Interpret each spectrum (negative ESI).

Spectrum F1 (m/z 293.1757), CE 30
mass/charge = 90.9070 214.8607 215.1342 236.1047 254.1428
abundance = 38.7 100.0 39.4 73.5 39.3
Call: The ion is C17H25O4-. Much of the strong signal is not assigned to this ion. Elutes at 19.6 min.

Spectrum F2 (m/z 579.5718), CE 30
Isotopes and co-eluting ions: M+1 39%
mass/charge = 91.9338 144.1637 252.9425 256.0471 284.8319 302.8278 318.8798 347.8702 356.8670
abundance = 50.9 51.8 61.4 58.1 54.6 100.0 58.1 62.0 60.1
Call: Reads as inorganic or metal-containing ion. Elutes at 19.6 min.

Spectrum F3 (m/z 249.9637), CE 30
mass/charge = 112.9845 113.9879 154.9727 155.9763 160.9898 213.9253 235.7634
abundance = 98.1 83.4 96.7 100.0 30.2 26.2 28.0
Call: Reads as inorganic or metal-containing ion. The spectrum may be mixed. Elutes at 19.6 min.

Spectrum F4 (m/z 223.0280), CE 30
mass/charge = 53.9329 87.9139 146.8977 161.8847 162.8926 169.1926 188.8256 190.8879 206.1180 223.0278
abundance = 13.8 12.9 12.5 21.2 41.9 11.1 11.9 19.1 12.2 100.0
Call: Reads as inorganic or metal-containing ion. The spectrum may be mixed. Elutes at 19.6 min.

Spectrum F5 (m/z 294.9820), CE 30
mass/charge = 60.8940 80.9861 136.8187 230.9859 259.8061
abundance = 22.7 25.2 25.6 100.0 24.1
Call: Reads as inorganic or metal-containing ion. Elutes at 19.7 min.

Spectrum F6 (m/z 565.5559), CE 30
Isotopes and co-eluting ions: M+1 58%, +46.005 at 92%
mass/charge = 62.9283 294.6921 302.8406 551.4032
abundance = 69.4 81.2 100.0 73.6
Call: Reads as inorganic or metal-containing ion. Elutes at 19.8 min.

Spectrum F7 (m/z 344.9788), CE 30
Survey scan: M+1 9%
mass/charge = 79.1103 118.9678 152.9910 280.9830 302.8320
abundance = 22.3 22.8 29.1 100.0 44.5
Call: Reads as inorganic or metal-containing ion. Elutes at 19.8 min.

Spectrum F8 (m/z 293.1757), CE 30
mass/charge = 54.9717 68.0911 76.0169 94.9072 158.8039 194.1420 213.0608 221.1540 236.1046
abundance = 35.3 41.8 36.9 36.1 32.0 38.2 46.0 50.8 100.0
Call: Tentative composition C17H25O4-. Much of the strong signal is not assigned to this ion. Elutes at 19.8 min.

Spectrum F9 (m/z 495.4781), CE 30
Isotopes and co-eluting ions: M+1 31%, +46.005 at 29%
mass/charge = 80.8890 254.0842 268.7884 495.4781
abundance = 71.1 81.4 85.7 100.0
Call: Tentative composition C32H63O3-. Much of the strong signal is not assigned to this ion. Elutes at 19.8 min.

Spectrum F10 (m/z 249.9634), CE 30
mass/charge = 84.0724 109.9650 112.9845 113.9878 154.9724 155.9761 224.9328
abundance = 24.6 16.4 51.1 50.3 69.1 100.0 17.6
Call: Reads as inorganic or metal-containing ion. The spectrum may be mixed. Elutes at 19.9 min.

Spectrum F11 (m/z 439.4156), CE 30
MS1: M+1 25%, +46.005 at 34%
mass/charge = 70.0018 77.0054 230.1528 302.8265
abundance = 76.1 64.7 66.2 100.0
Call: Tentative composition C28H55O3-. Much of the strong signal is not assigned to this ion. Elutes at 19.9 min.

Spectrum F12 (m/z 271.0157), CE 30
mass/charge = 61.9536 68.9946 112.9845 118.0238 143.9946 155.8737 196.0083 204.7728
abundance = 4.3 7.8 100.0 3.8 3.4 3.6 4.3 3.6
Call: Reads as inorganic or metal-containing ion. Elutes at 19.9 min.

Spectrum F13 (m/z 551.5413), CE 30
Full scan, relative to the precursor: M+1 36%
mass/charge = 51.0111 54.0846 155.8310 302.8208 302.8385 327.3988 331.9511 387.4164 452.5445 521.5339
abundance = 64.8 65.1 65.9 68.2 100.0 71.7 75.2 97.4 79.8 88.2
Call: Reads as inorganic or metal-containing ion. Elutes at 19.9 min.

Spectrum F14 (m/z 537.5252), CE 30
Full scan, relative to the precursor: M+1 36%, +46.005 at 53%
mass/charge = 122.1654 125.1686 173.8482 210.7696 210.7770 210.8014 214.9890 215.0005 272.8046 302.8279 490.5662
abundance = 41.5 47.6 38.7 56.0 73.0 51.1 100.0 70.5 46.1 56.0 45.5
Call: Reads as inorganic or metal-containing ion. Elutes at 20.0 min.

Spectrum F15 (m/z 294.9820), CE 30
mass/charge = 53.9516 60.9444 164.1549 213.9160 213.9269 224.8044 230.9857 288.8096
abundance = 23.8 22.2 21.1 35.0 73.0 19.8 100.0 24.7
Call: Reads as inorganic or metal-containing ion. Elutes at 20.0 min.

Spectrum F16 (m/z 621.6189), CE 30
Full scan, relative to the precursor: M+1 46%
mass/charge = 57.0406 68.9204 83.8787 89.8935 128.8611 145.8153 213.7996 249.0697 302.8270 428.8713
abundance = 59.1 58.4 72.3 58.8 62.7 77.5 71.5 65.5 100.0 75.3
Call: Reads as inorganic or metal-containing ion. Elutes at 20.1 min.

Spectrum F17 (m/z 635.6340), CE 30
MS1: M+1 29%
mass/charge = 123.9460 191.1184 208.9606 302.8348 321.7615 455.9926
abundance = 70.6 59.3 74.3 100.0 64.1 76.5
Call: Reads as inorganic or metal-containing ion. Elutes at 20.1 min.

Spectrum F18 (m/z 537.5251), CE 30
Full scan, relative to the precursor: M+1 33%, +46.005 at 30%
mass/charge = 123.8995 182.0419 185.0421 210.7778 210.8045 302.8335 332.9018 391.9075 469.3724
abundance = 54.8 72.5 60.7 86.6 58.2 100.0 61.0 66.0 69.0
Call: Reads as inorganic or metal-containing ion. Elutes at 20.2 min.

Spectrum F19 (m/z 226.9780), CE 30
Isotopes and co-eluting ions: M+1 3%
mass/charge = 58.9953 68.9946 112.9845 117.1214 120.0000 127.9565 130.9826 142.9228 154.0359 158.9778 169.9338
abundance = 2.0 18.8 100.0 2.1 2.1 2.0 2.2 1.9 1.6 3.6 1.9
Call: Tentative composition C4HF6O4-. A better scan would help confirm this. Elutes at 20.2 min.
Peak formulas, by exact mass: 112.9845: C2F3O2-

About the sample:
MS platform: Thermo Q Exactive HF-X Orbitrap
Method: data-dependent MS2, negative mode
Run type: pooled QC
Run details: material: Hep3B Cells; chromatography: Reversed phase; Thermo Accucore C30 (150 x 2.1mm,2.6um)
Project: Hep3B PNPLA3 wild type and PNPLA3(I148M) lipidomics
